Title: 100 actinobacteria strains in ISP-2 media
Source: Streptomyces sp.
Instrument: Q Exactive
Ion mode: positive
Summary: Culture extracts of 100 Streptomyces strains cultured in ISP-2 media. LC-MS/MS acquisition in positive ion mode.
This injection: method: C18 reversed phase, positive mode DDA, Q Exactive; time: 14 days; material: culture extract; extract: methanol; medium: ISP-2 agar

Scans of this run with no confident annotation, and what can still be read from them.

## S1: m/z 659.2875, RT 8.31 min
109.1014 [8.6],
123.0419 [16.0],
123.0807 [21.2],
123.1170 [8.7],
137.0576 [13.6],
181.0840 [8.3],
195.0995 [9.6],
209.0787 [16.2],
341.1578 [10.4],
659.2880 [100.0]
Small ions: 123.1170 C9H15+, 123.0807 C8H11O+, 109.1014 C8H13+.

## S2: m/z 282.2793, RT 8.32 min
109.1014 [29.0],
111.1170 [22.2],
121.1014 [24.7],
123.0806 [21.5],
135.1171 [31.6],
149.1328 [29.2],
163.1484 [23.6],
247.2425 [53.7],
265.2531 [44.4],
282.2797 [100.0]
A weak lead: FA 18:1 amide, C18H35NO, [M+H]+. Confidence 0.51.
Assigned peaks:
109.1014 C8H13+
111.1170 C8H15+
121.1014 C9H13+
123.0806 C8H11O+
135.1171 C10H15+
149.1328 C11H17+
247.2425 C18H31+ (H2O + NH3 lost)
265.2531 C18H33O+ (NH3 lost)
282.2797 C18H36NO+ precursor

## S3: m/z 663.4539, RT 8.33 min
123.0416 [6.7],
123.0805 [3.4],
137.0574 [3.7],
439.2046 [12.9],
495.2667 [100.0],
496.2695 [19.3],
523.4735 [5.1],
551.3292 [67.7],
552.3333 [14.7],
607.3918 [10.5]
[M+H]+ of C42H63O4P, probably Tris(2,4-di-tert-butylphenyl)phosphate, CC(C)(C)c1ccc(OP(=O)(Oc2ccc(C(C)(C)C)cc2C(C)(C)C)Oc2ccc(C(C)(C)C)cc2C(C)(C)C)c(C(C)(C)C)c1. Likely class: Organic phosphoric acids and derivatives. Confidence 0.81.
Assigned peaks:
439.2046 C26H32O4P+
495.2667 C30H40O4P+
551.3292 C34H48O4P+
607.3918 C38H56O4P+ (C4H8 lost)
Chance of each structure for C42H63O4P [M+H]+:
81% Tris(2,4-di-tert-butylphenyl)phosphate, CC(C)(C)c1ccc(OP(=O)(Oc2ccc(C(C)(C)C)cc2C(C)(C)C)Oc2ccc(C(C)(C)C)cc2C(C)(C)C)c(C(C)(C)C)c1
19% none of these

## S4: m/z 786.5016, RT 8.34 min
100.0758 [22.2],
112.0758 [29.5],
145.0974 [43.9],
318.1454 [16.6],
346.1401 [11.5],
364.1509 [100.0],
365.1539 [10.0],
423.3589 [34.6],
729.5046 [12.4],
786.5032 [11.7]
Ion C42H68N5O9+, likely [M+H]+ of C42H67N5O9; structure open. Likely class: Peptidomimetics. Confidence 0.79.
Assigned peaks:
100.0758 C5H10NO+
112.0758 C6H10NO+
145.0974 C6H13N2O2+
318.1454 C16H20N3O4+
346.1401 C17H20N3O5+
364.1509 C17H22N3O6+
423.3589 C25H47N2O3+
729.5046 C40H67N5O7+•
786.5032 C42H68N5O9+ precursor
Chance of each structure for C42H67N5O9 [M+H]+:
11% CCCCCCCCCCCCCCCC(OC(=O)C(CCCCN(O)C=O)NC(=O)C1COC(c2ccccc2)=N1)C(C)C(=O)NC1CCCCN(O)C1=O (in silico)
89% none of these

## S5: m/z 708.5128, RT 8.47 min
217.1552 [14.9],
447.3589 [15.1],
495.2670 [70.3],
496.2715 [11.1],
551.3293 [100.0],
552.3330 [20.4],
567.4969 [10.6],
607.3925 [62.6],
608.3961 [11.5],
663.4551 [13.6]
Ion formula probably C37H75NO9P+. A better scan would help confirm this.

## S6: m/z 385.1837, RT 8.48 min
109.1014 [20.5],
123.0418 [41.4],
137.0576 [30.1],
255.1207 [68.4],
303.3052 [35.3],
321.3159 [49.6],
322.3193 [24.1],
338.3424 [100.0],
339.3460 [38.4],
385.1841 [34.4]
Ion C17H30NaO8+, likely [M+Na]+ of C17H30O8; structure open. Confidence 0.91.
Assigned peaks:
109.1014 C8H13+
123.0418 C5H8NaO2+
137.0576 C6H10NaO2+
255.1207 C11H20NaO5+
385.1841 C17H30NaO8+ precursor

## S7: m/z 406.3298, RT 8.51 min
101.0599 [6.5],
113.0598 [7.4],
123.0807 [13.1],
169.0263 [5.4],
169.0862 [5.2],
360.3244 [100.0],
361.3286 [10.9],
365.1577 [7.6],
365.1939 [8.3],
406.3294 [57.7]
Ion C23H45NNaO3+, likely [M+Na]+ of C23H45NO3; structure open. Another ion of the same compound would help confirm this. Confidence 0.80.
Assigned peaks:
101.0599 C5H9O2+
113.0598 C6H9O2+
123.0807 C8H11O+
169.0862 C9H13O3+
360.3244 C22H43NNaO+ (CH2O2 lost)
406.3294 C23H45NNaO3+ precursor

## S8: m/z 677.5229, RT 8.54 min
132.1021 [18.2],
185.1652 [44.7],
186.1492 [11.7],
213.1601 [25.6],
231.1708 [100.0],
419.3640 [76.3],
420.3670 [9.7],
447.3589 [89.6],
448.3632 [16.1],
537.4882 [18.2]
Ranked ion formulas (unconfirmed): C36H74N2O7P+ (score 0.30, explains 95%). Small ions: 132.1021 C6H14NO2+.

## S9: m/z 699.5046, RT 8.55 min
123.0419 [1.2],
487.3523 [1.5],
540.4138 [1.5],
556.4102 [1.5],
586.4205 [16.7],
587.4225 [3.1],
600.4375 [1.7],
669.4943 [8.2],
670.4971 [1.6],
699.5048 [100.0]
Ion formula probably C38H68N4NaO6+. Confidence 0.51.
Assigned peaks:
123.0419 C5H8NaO2+
669.4943 C37H66N4NaO5+ (CH2O lost)
699.5048 C38H68N4NaO6+ precursor

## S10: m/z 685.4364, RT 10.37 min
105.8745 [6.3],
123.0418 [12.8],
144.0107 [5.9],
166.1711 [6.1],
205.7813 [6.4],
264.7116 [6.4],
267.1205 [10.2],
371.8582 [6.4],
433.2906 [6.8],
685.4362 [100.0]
Composition C42H63NaO4P+; not identified further. Another ion of the same compound would help confirm this.

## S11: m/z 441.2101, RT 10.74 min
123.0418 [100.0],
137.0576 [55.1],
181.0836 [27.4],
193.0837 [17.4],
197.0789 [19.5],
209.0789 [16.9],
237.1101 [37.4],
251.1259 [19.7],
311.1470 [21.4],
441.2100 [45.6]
Ion C20H34NaO9+, likely [M+Na]+ of C20H34O9; structure open. Confidence 0.86.
Assigned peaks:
123.0418 C5H8NaO2+
137.0576 C6H10NaO2+
181.0836 C8H14NaO3+
193.0837 C9H14NaO3+
197.0789 C8H14NaO4+
209.0789 C9H14NaO4+
237.1101 C11H18NaO4+
251.1259 C12H20NaO4+
311.1470 C14H24NaO6+
441.2100 C20H34NaO9+ precursor

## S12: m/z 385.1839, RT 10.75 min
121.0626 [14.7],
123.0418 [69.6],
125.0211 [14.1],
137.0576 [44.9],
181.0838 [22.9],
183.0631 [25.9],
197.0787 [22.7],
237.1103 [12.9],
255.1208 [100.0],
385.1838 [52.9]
Ion formula probably C17H30NaO8+. Confidence 0.60.
Assigned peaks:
121.0626 C6H10NaO+
123.0418 C5H8NaO2+
125.0211 C4H6NaO3+
137.0576 C6H10NaO2+
181.0838 C8H14NaO3+
183.0631 C7H12NaO4+
197.0787 C8H14NaO4+
237.1103 C11H18NaO4+
255.1208 C11H20NaO5+
385.1838 C17H30NaO8+ precursor

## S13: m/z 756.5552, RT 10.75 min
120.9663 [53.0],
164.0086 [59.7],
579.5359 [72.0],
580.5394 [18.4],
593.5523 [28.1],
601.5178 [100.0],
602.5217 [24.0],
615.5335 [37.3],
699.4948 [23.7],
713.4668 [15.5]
Ion C40H80NNaO8P+, likely [M+Na]+ of C40H80NO8P; structure open. A better scan would help confirm this. Confidence 0.77.
Assigned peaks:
164.0086 C2H8NNaO4P+
579.5359 C37H71O4+
593.5523 C38H73O4+
615.5335 C38H72NaO4+
699.4948 C37H73NaO8P+ (C3H7N lost)
Chance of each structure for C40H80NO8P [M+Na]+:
19% PE-NMe(18:0/16:0), CCCCCCCCCCCCCCCCCC(=O)OCC(COP(=O)(O)OCCNC)OC(=O)CCCCCCCCCCCCCCC
14% PE-NMe(16:0/18:0), CCCCCCCCCCCCCCCCCC(=O)OC(COC(=O)CCCCCCCCCCCCCCC)COP(=O)(O)OCCNC
3% CCCCCCCCCCCCCCCCC(=O)OCC(COP(=O)(O)OCCNC)OC(=O)CCCCCCCCCCCCCCCC
64% none of these

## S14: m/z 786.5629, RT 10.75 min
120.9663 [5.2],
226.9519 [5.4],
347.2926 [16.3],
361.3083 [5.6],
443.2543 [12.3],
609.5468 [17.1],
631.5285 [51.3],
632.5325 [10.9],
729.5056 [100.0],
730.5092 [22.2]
A weak lead: PE 36:0;O, C41H82NO9P, [M+Na]+. Confidence 0.54.
Assigned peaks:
443.2543 C21H41NaO6P+
729.5056 C38H75NaO9P+ (C3H7N lost)

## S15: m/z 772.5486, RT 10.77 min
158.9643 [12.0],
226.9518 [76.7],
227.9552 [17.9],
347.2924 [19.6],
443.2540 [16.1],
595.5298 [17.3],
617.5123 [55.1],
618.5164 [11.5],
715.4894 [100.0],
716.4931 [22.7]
Ion formula probably C40H80NNaO9P+. Confidence 0.53.
Assigned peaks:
347.2924 C21H40NaO2+
443.2540 C21H41NaO6P+
715.4894 C37H73NaO9P+ (C3H7N lost)
